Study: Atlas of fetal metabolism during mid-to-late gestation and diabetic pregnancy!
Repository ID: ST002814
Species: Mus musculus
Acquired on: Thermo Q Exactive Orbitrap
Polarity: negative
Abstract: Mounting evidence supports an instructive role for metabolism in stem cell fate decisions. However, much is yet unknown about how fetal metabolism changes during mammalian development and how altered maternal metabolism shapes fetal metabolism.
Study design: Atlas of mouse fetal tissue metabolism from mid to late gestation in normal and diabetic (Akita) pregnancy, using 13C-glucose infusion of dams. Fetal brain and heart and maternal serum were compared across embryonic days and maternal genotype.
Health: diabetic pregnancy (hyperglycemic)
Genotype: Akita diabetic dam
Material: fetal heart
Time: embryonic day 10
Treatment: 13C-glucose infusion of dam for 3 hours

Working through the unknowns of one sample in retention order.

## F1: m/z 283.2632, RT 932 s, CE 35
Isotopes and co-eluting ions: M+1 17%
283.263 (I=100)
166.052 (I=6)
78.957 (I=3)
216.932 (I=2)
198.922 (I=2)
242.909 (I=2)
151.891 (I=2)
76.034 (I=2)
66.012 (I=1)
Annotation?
Ion formula probably C18H35O2-.

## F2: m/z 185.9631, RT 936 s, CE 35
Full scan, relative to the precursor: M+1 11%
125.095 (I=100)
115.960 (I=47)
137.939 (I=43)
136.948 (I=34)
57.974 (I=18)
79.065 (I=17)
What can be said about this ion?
Reads as inorganic or metal-containing ion. Confidence 0.80.

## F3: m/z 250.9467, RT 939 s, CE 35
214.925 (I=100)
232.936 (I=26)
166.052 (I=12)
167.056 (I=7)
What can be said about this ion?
Reads as inorganic or metal-containing ion. Confidence 0.80.

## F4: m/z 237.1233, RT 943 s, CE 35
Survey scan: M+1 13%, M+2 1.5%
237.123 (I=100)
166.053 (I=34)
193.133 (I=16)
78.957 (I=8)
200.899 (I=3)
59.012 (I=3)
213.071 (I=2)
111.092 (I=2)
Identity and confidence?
Ion formula probably C12H17N2O3-. A better scan would help confirm this.

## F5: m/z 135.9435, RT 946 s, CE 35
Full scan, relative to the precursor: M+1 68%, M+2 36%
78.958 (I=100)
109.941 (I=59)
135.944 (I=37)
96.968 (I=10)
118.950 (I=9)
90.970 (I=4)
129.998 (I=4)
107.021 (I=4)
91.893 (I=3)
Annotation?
Reads as inorganic or metal-containing ion. Confidence 0.80.

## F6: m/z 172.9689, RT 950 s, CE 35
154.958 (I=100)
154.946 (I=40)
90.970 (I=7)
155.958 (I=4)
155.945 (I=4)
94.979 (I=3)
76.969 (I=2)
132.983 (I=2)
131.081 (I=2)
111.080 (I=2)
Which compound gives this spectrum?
Reads as inorganic or metal-containing ion. Confidence 0.80.

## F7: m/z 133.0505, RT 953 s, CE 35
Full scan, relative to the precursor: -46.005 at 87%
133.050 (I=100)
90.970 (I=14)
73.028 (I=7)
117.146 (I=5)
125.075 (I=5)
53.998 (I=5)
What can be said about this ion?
Ion formula probably C5H9O4-.

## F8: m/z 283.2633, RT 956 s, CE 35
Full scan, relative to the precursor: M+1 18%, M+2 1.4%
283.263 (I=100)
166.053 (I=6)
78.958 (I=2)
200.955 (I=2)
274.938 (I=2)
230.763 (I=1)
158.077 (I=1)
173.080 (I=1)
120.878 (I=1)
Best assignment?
The ion is C18H35O2-.
